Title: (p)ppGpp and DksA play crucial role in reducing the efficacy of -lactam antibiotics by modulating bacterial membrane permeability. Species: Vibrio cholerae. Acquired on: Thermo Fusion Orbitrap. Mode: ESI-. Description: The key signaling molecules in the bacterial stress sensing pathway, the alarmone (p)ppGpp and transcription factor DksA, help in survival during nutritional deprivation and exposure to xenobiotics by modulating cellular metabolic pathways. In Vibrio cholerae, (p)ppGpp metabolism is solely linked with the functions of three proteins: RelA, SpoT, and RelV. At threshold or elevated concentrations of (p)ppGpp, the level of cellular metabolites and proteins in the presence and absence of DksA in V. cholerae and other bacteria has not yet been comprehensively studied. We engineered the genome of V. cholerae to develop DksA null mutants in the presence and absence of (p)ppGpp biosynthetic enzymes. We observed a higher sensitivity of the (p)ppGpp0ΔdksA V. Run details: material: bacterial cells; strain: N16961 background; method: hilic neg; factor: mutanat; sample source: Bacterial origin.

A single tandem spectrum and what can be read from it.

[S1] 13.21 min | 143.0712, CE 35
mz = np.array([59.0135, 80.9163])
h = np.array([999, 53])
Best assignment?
Ion formula probably C7H11O3-. The spectrum may be mixed.
Assigned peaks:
  59.0135: C2H3O2-
